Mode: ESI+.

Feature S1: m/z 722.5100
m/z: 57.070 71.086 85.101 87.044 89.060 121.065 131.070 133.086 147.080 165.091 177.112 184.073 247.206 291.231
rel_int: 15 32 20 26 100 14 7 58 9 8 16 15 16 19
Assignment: By mass alone: 89.060 C4H9O2+, 87.044 C4H7O2+, 85.101 C6H13+, 71.086 C5H11+, 57.070 C4H9+. Observed at 264 s.

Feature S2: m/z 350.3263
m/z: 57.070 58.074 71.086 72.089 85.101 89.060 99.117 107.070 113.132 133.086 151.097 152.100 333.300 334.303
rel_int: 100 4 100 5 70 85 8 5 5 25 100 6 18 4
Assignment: Tentatively 2-[2-(2-tridecoxyethoxy)ethoxy]ethanol, CCCCCCCCCCCCCOCCOCCOCCO or a related isomer (C19H40O4, [M+NH4]+). Class: Organooxygen compounds. Observed at 274 s.
Structure candidates for C19H40O4 [M+NH4]+, most likely first: 2-[2-(2-tridecoxyethoxy)ethoxy]ethanol, CCCCCCCCCCCCCOCCOCCOCCO, p=0.59 | 2-[2-[2-(11-methyldodecoxy)ethoxy]ethoxy]ethanol, CC(C)CCCCCCCCCCOCCOCCOCCO, p=0.07 | other, p=0.34
Annotated peaks: 333.300: C19H41O4+ | 151.097: C6H15O4+ | 113.132: C8H17+ | 107.070: C4H11O3+ | 99.117: C7H15+ | 85.101: C6H13+ | 71.086: C5H11+ | 57.070: C4H9+

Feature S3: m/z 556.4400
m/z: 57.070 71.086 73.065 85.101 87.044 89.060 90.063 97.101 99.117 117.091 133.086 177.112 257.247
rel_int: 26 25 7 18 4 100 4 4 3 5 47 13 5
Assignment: [M+NH4]+ of C28H58O9; probably Octaethylene glycol monododecyl ether, CCCCCCCCCCCCOCCOCCOCCOCCOCCOCCOCCOCCO or a near isomer. Class: Organooxygen compounds. Observed at 274 s.
Structure candidates for C28H58O9 [M+NH4]+, most likely first: Octaethylene glycol monododecyl ether, CCCCCCCCCCCCOCCOCCOCCOCCOCCOCCOCCOCCO, p=0.74 | other, p=0.26
Annotated peaks: 257.247: C16H33O2+ | 177.112: C8H17O4+ | 133.086: C6H13O3+ | 117.091: C6H13O2+ | 89.060: C4H9O2+ | 87.044: C4H7O2+ | 85.101: C6H13+ | 73.065: C4H9O+ | 71.086: C5H11+ | 57.070: C4H9+

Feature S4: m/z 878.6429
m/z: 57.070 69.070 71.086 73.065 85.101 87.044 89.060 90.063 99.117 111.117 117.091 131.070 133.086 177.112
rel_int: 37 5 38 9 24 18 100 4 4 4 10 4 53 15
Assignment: Tentatively CCCCCCCCCCCCCOCCOCCOCCOCCOCCOCCOCCOCCOCCOCCOCCOCCOCCOCCOCCO or a related isomer (C43H88O16, [M+NH4]+). Class: Organooxygen compounds. Observed at 269 s.
Structure candidates for C43H88O16 [M+NH4]+, most likely first: CCCCCCCCCCCCCOCCOCCOCCOCCOCCOCCOCCOCCOCCOCCOCCOCCOCCOCCOCCO, p=0.28 | CC(C)CCCCCCCCCCOCCOCCOCCOCCOCCOCCOCCOCCOCCOCCOCCOCCOCCOCCOCCO, p=0.07 | other, p=0.65
Annotated peaks: 177.112: C8H17O4+ | 133.086: C6H13O3+ | 131.070: C6H11O3+ | 117.091: C6H13O2+ | 111.117: C8H15+ | 89.060: C4H9O2+ | 87.044: C4H7O2+ | 85.101: C6H13+ | 73.065: C4H9O+ | 71.086: C5H11+ | 69.070: C5H9+ | 57.070: C4H9+

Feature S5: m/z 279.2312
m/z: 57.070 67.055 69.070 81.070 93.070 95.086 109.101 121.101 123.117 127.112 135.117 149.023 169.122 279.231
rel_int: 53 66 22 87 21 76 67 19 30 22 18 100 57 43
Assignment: Ion formula C18H31O2+; adduct and structure open. Class: Fatty Acyls. Observed at 263 s.
Annotated peaks: 279.231: precursor | 169.122: C10H17O2+ | 135.117: C10H15+ | 127.112: C8H15O+ | 123.117: C9H15+ | 109.101: C8H13+ | 95.086: C7H11+ | 93.070: C7H9+ | 81.070: C6H9+ | 69.070: C5H9+ | 67.055: C5H7+ | 57.070: C4H9+

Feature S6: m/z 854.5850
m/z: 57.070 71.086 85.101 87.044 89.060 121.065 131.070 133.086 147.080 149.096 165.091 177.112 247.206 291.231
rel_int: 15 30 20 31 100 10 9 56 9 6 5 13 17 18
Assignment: Tentatively CCCCCCCCCc1ccc(OCCOCCOCCOCCOCCOCCOCCOCCOCCOCCOCCOCCOCCOCCO)cc1 or a related isomer (C43H80O15, [M+NH4]+). Class: Phenol ethers. Observed at 263 s.
Structure candidates for C43H80O15 [M+NH4]+, most likely first: CCCCCCCCCc1ccc(OCCOCCOCCOCCOCCOCCOCCOCCOCCOCCOCCOCCOCCOCCO)cc1, p=0.33 | CCC(C)CCC(CC)c1ccc(OCCOCCOCCOCCOCCOCCOCCOCCOCCOCCOCCOCCOCCOCCO)cc1, p=0.06 | CCCCCCC(C)(C)c1ccc(OCCOCCOCCOCCOCCOCCOCCOCCOCCOCCOCCOCCOCCOCCO)cc1, p=0.04 | other, p=0.57
Annotated peaks: 291.231: C19H31O2+ | 247.206: C17H27O+ | 177.112: C8H17O4+ | 165.091: C10H13O2+ | 149.096: C10H13O+ | 147.080: C10H11O+ | 133.086: C6H13O3+ | 131.070: C6H11O3+ | 121.065: C8H9O+ | 89.060: C4H9O2+ | 87.044: C4H7O2+ | 85.101: C6H13+ | 71.086: C5H11+ | 57.070: C4H9+

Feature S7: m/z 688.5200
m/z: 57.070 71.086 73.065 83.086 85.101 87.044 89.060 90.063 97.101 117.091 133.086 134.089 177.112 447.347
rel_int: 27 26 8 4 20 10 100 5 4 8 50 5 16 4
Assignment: Tentatively CCCCCCCCCCCCOCCOCCOCCOCCOCCOCCOCCOCCOCCOCCOCCO or a related isomer (C34H70O12, [M+NH4]+). Class: Organooxygen compounds. Observed at 273 s.
Structure candidates for C34H70O12 [M+NH4]+, most likely first: CCCCCCCCCCCCOCCOCCOCCOCCOCCOCCOCCOCCOCCOCCOCCO, p=0.56 | other, p=0.44
Annotated peaks: 177.112: C8H17O4+ | 133.086: C6H13O3+ | 117.091: C6H13O2+ | 97.101: C7H13+ | 89.060: C4H9O2+ | 87.044: C4H7O2+ | 85.101: C6H13+ | 73.065: C4H9O+ | 71.086: C5H11+ | 57.070: C4H9+

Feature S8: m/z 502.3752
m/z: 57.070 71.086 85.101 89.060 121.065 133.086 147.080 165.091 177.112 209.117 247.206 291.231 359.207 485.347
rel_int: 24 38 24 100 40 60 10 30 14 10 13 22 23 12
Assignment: Tentatively CCCCCCCCCc1ccc(OCCOCCOCCOCCOCCOCCO)cc1 or a related isomer (C27H48O7, [M+NH4]+). Observed at 269 s.
Structure candidates for C27H48O7 [M+NH4]+, most likely first: CCCCCCCCCc1ccc(OCCOCCOCCOCCOCCOCCO)cc1, p=0.19 | CCCCCCC(C)(C)c1ccc(OCCOCCOCCOCCOCCOCCO)cc1, p=0.06 | CCCCCCCCCc1ccccc1OCCOCCOCCOCCOCCOCCO, p=0.03 | other, p=0.72
Annotated peaks: 485.347: C27H49O7+ | 359.207: C18H31O7+ | 247.206: C17H27O+ | 209.117: C12H17O3+ | 165.091: C10H13O2+ | 147.080: C10H11O+ | 121.065: C8H9O+ | 85.101: C6H13+ | 71.086: C5H11+ | 57.070: C4H9+

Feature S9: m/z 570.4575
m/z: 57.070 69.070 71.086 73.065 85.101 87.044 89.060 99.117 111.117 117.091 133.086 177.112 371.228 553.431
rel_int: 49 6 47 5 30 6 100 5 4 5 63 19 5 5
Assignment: Tentatively CCCCCCCCCCCCCOCCOCCOCCOCCOCCOCCOCCOCCO or a related isomer (C29H60O9, [M+NH4]+). Class: Organooxygen compounds. Observed at 269 s.
Structure candidates for C29H60O9 [M+NH4]+, most likely first: CCCCCCCCCCCCCOCCOCCOCCOCCOCCOCCOCCOCCO, p=0.41 | CC(C)CCCCCCCCCCOCCOCCOCCOCCOCCOCCOCCOCCO, p=0.10 | other, p=0.49
Annotated peaks: 553.431: C29H61O9+ | 371.228: C16H35O9+ | 177.112: C8H17O4+ | 133.086: C6H13O3+ | 117.091: C6H13O2+ | 111.117: C8H15+ | 99.117: C7H15+ | 89.060: C4H9O2+ | 87.044: C4H7O2+ | 85.101: C6H13+ | 73.065: C4H9O+ | 71.086: C5H11+ | 69.070: C5H9+ | 57.070: C4H9+

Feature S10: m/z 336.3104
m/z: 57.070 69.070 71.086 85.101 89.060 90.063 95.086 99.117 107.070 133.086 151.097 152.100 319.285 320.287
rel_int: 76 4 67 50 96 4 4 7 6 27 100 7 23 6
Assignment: [M+NH4]+ of C18H38O4; probably Triethylene Glycol Monododecyl Ether, CCCCCCCCCCCCOCCOCCOCCO or a near isomer. Observed at 263 s.
Structure candidates for C18H38O4 [M+NH4]+, most likely first: Triethylene Glycol Monododecyl Ether, CCCCCCCCCCCCOCCOCCOCCO, p=0.79 | 2-[2-[2-(10-methylundecoxy)ethoxy]ethoxy]ethanol, CC(C)CCCCCCCCCOCCOCCOCCO, p=0.03 | other, p=0.18
Annotated peaks: 319.285: C18H39O4+ | 151.097: C6H15O4+ | 107.070: C4H11O3+ | 99.117: C7H15+ | 85.101: C6H13+ | 71.086: C5H11+ | 69.070: C5H9+ | 57.070: C4H9+

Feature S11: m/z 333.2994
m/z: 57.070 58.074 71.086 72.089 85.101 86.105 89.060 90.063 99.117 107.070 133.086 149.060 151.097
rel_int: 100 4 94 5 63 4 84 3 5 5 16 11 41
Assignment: Tentatively 2-[2-(2-tridecoxyethoxy)ethoxy]ethanol, CCCCCCCCCCCCCOCCOCCOCCO or a related isomer (C19H40O4, [M+H]+). Class: Organooxygen compounds. Observed at 275 s.
Structure candidates for C19H40O4 [M+H]+, most likely first: 2-[2-(2-tridecoxyethoxy)ethoxy]ethanol, CCCCCCCCCCCCCOCCOCCOCCO, p=0.65 | 2-[2-[2-(11-methyldodecoxy)ethoxy]ethoxy]ethanol, CC(C)CCCCCCCCCCOCCOCCOCCO, p=0.04 | other, p=0.31
Annotated peaks: 151.097: C6H15O4+ | 107.070: C4H11O3+ | 99.117: C7H15+ | 85.101: C6H13+ | 71.086: C5H11+ | 57.070: C4H9+

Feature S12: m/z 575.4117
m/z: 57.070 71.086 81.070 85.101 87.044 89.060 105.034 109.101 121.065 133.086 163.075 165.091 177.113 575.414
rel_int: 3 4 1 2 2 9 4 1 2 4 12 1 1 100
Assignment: Tentatively CCCCCCCCCCCCCOCCOCCOCCOCCOCCOCCOCCOCCO or a related isomer (C29H60O9, [M+Na]+). Class: Organooxygen compounds. This ion alone may not settle the call. Observed at 271 s.
Annotated peaks: 575.414: precursor | 177.113: C8H17O4+ | 165.091: C10H13O2+ | 163.075: C10H11O2+ | 133.086: C6H13O3+ | 121.065: C8H9O+ | 109.101: C8H13+ | 105.034: C7H5O+ | 89.060: C4H9O2+ | 87.044: C4H7O2+ | 85.101: C6H13+ | 81.070: C6H9+ | 71.086: C5H11+ | 57.070: C4H9+

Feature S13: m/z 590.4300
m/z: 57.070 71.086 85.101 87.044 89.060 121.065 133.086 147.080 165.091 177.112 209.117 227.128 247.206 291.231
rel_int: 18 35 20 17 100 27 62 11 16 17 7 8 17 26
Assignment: Likely formula C31H56O9 ([M+NH4]+, ion C31H60NO9+). Observed at 267 s.
Structure candidates for C31H56O9 [M+NH4]+, most likely first: CCCCCCCCCc1ccc(OCCOCCOCCOCCOCCOCCOCCOCCO)cc1, p=0.22 | CCCCCCC(C)(C)c1ccc(OCCOCCOCCOCCOCCOCCOCCOCCO)cc1, p=0.05 | other, p=0.73
Annotated peaks: 291.231: C19H31O2+ | 247.206: C17H27O+ | 227.128: C12H19O4+ | 209.117: C12H17O3+ | 165.091: C10H13O2+ | 147.080: C10H11O+ | 121.065: C8H9O+ | 87.044: C4H7O2+ | 85.101: C6H13+ | 71.086: C5H11+ | 57.070: C4H9+

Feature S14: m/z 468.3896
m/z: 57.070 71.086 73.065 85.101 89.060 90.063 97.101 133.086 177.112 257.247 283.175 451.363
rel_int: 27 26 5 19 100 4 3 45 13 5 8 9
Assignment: Tentatively Hexaethylene glycol monododecyl ether, CCCCCCCCCCCCOCCOCCOCCOCCOCCOCCO or a related isomer (C24H50O7, [M+NH4]+). Class: Organooxygen compounds. Observed at 276 s.
Structure candidates for C24H50O7 [M+NH4]+, most likely first: Hexaethylene glycol monododecyl ether, CCCCCCCCCCCCOCCOCCOCCOCCOCCOCCO, p=0.57 | other, p=0.43
Annotated peaks: 451.363: C24H51O7+ | 283.175: C12H27O7+ | 257.247: C16H33O2+ | 85.101: C6H13+ | 73.065: C4H9O+ | 71.086: C5H11+ | 57.070: C4H9+

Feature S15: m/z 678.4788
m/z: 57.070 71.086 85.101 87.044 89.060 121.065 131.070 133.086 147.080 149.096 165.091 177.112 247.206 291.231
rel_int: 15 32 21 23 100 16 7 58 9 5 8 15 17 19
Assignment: Tentatively CCCCCCCCCc1ccc(OCCOCCOCCOCCOCCOCCOCCOCCOCCOCCO)cc1 or a related isomer (C35H64O11, [M+NH4]+). Observed at 265 s.
Structure candidates for C35H64O11 [M+NH4]+, most likely first: CCCCCCCCCc1ccc(OCCOCCOCCOCCOCCOCCOCCOCCOCCOCCO)cc1, p=0.17 | CCCCCCC(C)(C)c1ccc(OCCOCCOCCOCCOCCOCCOCCOCCOCCOCCO)cc1, p=0.14 | CC(C)CC(C)CC(C)c1ccc(OCCOCCOCCOCCOCCOCCOCCOCCOCCOCCO)cc1, p=0.06 | other, p=0.63
Annotated peaks: 291.231: C19H31O2+ | 247.206: C17H27O+ | 177.112: C8H17O4+ | 165.091: C10H13O2+ | 149.096: C10H13O+ | 147.080: C10H11O+ | 133.086: C6H13O3+ | 131.070: C6H11O3+ | 121.065: C8H9O+ | 89.060: C4H9O2+ | 87.044: C4H7O2+ | 85.101: C6H13+ | 71.086: C5H11+ | 57.070: C4H9+

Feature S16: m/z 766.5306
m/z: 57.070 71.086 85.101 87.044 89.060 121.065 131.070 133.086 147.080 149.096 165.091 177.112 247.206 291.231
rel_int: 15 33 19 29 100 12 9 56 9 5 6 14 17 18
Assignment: Tentatively CCCCCCCCCc1ccc(OCCOCCOCCOCCOCCOCCOCCOCCOCCOCCOCCOCCO)cc1 or a related isomer (C39H72O13, [M+NH4]+). Observed at 264 s.
Structure candidates for C39H72O13 [M+NH4]+, most likely first: CCCCCCCCCc1ccc(OCCOCCOCCOCCOCCOCCOCCOCCOCCOCCOCCOCCO)cc1, p=0.33 | CCCCCCC(C)(C)c1ccc(OCCOCCOCCOCCOCCOCCOCCOCCOCCOCCOCCOCCO)cc1, p=0.04 | other, p=0.63
Annotated peaks: 291.231: C19H31O2+ | 247.206: C17H27O+ | 177.112: C8H17O4+ | 165.091: C10H13O2+ | 149.096: C10H13O+ | 147.080: C10H11O+ | 133.086: C6H13O3+ | 131.070: C6H11O3+ | 121.065: C8H9O+ | 89.060: C4H9O2+ | 87.044: C4H7O2+ | 85.101: C6H13+ | 71.086: C5H11+ | 57.070: C4H9+

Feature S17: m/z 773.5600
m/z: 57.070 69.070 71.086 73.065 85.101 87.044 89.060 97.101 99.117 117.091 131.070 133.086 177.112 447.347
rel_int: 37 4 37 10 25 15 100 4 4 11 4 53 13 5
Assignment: Likely formula C39H80O14 ([M+H]+, ion C39H81O14+). Class: Organooxygen compounds. Observed at 275 s.
Structure candidates for C39H80O14 [M+H]+, most likely first: CCCCCCCCCCCCCOCCOCCOCCOCCOCCOCCOCCOCCOCCOCCOCCOCCOCCO, p=0.29 | CC(C)CCCCCCCCCCOCCOCCOCCOCCOCCOCCOCCOCCOCCOCCOCCOCCOCCO, p=0.04 | other, p=0.67
Annotated peaks: 177.112: C8H17O4+ | 133.086: C6H13O3+ | 131.070: C6H11O3+ | 117.091: C6H13O2+ | 89.060: C4H9O2+ | 87.044: C4H7O2+ | 85.101: C6H13+ | 73.065: C4H9O+ | 71.086: C5H11+ | 57.070: C4H9+

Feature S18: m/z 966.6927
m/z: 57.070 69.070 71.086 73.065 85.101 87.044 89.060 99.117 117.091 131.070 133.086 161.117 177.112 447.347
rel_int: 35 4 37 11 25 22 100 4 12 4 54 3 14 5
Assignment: Tentatively CCCCCCCCCCCCCOCCOCCOCCOCCOCCOCCOCCOCCOCCOCCOCCOCCOCCOCCOCCOCCOCCO or a related isomer (C47H96O18, [M+NH4]+). Observed at 270 s.
Structure candidates for C47H96O18 [M+NH4]+, most likely first: CCCCCCCCCCCCCOCCOCCOCCOCCOCCOCCOCCOCCOCCOCCOCCOCCOCCOCCOCCOCCOCCO, p=0.28 | CC(C)CCCCCCCCCCOCCOCCOCCOCCOCCOCCOCCOCCOCCOCCOCCOCCOCCOCCOCCOCCOCCO, p=0.15 | other, p=0.57
Annotated peaks: 447.347: C28H47O4+ | 177.112: C8H17O4+ | 133.086: C6H13O3+ | 131.070: C6H11O3+ | 117.091: C6H13O2+ | 89.060: C4H9O2+ | 87.044: C4H7O2+ | 85.101: C6H13+ | 73.065: C4H9O+ | 71.086: C5H11+ | 69.070: C5H9+ | 57.070: C4H9+

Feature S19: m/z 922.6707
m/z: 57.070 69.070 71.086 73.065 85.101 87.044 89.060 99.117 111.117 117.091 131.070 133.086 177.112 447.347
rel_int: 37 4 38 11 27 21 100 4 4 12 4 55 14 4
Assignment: Tentatively CCCCCCCCCCCCCOCCOCCOCCOCCOCCOCCOCCOCCOCCOCCOCCOCCOCCOCCOCCOCCO or a related isomer (C45H92O17, [M+NH4]+). Observed at 270 s.
Structure candidates for C45H92O17 [M+NH4]+, most likely first: CCCCCCCCCCCCCOCCOCCOCCOCCOCCOCCOCCOCCOCCOCCOCCOCCOCCOCCOCCOCCO, p=0.33 | CC(C)CCCCCCCCCCOCCOCCOCCOCCOCCOCCOCCOCCOCCOCCOCCOCCOCCOCCOCCOCCO, p=0.09 | other, p=0.58
Annotated peaks: 447.347: C28H47O4+ | 177.112: C8H17O4+ | 133.086: C6H13O3+ | 131.070: C6H11O3+ | 117.091: C6H13O2+ | 99.117: C7H15+ | 89.060: C4H9O2+ | 87.044: C4H7O2+ | 85.101: C6H13+ | 73.065: C4H9O+ | 71.086: C5H11+ | 69.070: C5H9+ | 57.070: C4H9+

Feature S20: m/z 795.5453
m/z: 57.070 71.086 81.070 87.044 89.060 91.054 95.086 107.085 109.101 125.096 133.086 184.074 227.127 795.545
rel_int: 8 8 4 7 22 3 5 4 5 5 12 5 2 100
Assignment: Likely formula C39H80O14 ([M+Na]+, ion C39H80NaO14+). Class: Organooxygen compounds. This ion alone may not settle the call. Observed at 268 s.
Annotated peaks: 795.545: precursor | 227.127: C12H19O4+ | 184.074: C9H12O4+• | 133.086: C6H13O3+ | 109.101: C8H13+ | 107.085: C8H11+ | 95.086: C7H11+ | 91.054: C7H7+ | 89.060: C4H9O2+ | 87.044: C4H7O2+ | 81.070: C6H9+ | 71.086: C5H11+ | 57.070: C4H9+

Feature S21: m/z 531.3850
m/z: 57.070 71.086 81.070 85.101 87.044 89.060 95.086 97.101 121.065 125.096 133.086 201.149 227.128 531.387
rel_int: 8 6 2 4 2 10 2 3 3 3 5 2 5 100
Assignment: Tentatively CCCCCCCCCCCCCOCCOCCOCCOCCOCCOCCOCCO or a related isomer (C27H56O8, [M+Na]+). This ion alone may not settle the call. Observed at 270 s.
Annotated peaks: 531.387: precursor | 227.128: C12H19O4+ | 201.149: C11H21O3+ | 121.065: C8H9O+ | 97.101: C7H13+ | 95.086: C7H11+ | 87.044: C4H7O2+ | 85.101: C6H13+ | 81.070: C6H9+ | 71.086: C5H11+ | 57.070: C4H9+

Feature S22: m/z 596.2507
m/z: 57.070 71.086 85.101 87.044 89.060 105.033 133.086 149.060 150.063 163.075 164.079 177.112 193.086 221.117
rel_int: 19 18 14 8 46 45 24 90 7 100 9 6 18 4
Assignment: Likely formula C32H34O10 ([M+NH4]+, ion C32H38NO10+). Observed at 269 s.
Annotated peaks: 193.086: C11H13O3+ | 177.112: C8H17O4+ | 163.075: C10H11O2+ | 149.060: C9H9O2+ | 133.086: C6H13O3+ | 105.033: C7H5O+ | 89.060: C4H9O2+ | 87.044: C4H7O2+ | 85.101: C6H13+ | 71.086: C5H11+ | 57.070: C4H9+

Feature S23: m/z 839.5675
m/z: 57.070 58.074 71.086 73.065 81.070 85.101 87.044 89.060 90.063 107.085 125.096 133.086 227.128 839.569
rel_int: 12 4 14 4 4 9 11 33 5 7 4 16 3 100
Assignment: Ion formula probably C41H84NaO15+. This ion alone may not settle the call. Observed at 271 s.
Annotated peaks: 839.569: precursor | 227.128: C12H19O4+ | 133.086: C6H13O3+ | 107.085: C8H11+ | 89.060: C4H9O2+ | 87.044: C4H7O2+ | 85.101: C6H13+ | 81.070: C6H9+ | 73.065: C4H9O+ | 71.086: C5H11+ | 57.070: C4H9+

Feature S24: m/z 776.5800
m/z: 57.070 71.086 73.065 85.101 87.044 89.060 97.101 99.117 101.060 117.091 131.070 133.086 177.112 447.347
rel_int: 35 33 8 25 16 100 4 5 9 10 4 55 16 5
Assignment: By mass alone: 89.060 C4H9O2+, 87.044 C4H7O2+, 85.101 C6H13+, 73.065 C4H9O+, 71.086 C5H11+, 57.070 C4H9+. Observed at 262 s.

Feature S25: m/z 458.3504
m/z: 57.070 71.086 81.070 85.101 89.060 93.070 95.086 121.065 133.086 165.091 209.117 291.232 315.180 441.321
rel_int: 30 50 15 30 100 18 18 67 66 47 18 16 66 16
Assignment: Tentatively CCCCCCCCCc1ccc(OCCOCCOCCOCCOCCO)cc1 or a related isomer (C25H44O6, [M+NH4]+). Class: Benzene and substituted derivatives. Observed at 269 s.
Structure candidates for C25H44O6 [M+NH4]+, most likely first: CCCCCCC(C)(C)c1ccc(OCCOCCOCCOCCOCCO)cc1, p=0.28 | CCCCCCCCCc1ccc(OCCOCCOCCOCCOCCO)cc1, p=0.14 | other, p=0.58
Annotated peaks: 441.321: C25H45O6+ | 315.180: C16H27O6+ | 209.117: C12H17O3+ | 165.091: C10H13O2+ | 121.065: C8H9O+ | 95.086: C7H11+ | 93.070: C7H9+ | 85.101: C6H13+ | 81.070: C6H9+ | 71.086: C5H11+ | 57.070: C4H9+

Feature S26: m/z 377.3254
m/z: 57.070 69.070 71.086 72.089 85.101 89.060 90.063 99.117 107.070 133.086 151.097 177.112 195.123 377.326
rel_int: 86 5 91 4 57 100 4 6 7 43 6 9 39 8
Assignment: Tentatively 2-[2-[2-(2-tridecoxyethoxy)ethoxy]ethoxy]ethanol, CCCCCCCCCCCCCOCCOCCOCCOCCO or a related isomer (C21H44O5, [M+H]+). Class: Organooxygen compounds. Observed at 273 s.
Structure candidates for C21H44O5 [M+H]+, most likely first: 2-[2-[2-(2-tridecoxyethoxy)ethoxy]ethoxy]ethanol, CCCCCCCCCCCCCOCCOCCOCCOCCO, p=0.58 | other, p=0.42
Annotated peaks: 377.326: precursor | 195.123: C8H19O5+ | 151.097: C6H15O4+ | 107.070: C4H11O3+ | 99.117: C7H15+ | 85.101: C6H13+ | 71.086: C5H11+ | 69.070: C5H9+ | 57.070: C4H9+

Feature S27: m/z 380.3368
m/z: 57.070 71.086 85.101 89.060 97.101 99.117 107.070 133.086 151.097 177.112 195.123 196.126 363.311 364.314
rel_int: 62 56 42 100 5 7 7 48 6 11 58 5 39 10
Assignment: [M+NH4]+ of C20H42O5; probably 3,6,9,12-Tetraoxatetracosan-1-ol, CCCCCCCCCCCCOCCOCCOCCOCCO or a near isomer. Class: Organooxygen compounds. Observed at 263 s.
Structure candidates for C20H42O5 [M+NH4]+, most likely first: 3,6,9,12-Tetraoxatetracosan-1-ol, CCCCCCCCCCCCOCCOCCOCCOCCO, p=0.79 | 2-[2-[2-[2-(5-methylundecoxy)ethoxy]ethoxy]ethoxy]ethanol, CCCCCCC(C)CCCCOCCOCCOCCOCCO, p=0.05 | other, p=0.16
Annotated peaks: 363.311: C20H43O5+ | 195.123: C8H19O5+ | 151.097: C6H15O4+ | 107.070: C4H11O3+ | 99.117: C7H15+ | 97.101: C7H13+ | 85.101: C6H13+ | 71.086: C5H11+ | 57.070: C4H9+

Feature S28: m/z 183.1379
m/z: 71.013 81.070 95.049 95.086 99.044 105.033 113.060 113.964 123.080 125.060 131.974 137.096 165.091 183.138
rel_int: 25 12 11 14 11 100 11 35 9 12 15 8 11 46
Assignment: Likely formula C11H18O2 ([M+H]+, ion C11H19O2+). Some main peaks are unassigned, so the spectrum may be mixed. Observed at 265 s.

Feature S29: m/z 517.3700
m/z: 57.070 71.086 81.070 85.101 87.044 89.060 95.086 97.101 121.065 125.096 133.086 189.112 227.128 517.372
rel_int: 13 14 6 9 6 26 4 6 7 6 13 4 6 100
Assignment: Ion formula probably C28H53O8+. Observed at 262 s.
Annotated peaks: 517.372: precursor | 227.128: C12H19O4+ | 189.112: C9H17O4+ | 121.065: C8H9O+ | 97.101: C7H13+ | 95.086: C7H11+ | 87.044: C4H7O2+ | 85.101: C6H13+ | 81.070: C6H9+ | 71.086: C5H11+ | 57.070: C4H9+

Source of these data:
Species: Homo sapiens
MS platform: Q Exactive
Run details: material: oral cavity swab; method: C18 reverse phase, positive ESI, Q Exactive; extract: ethanol-water (9:1); time: day 3
Tags: SEED, untargeted metabolomics, fecal
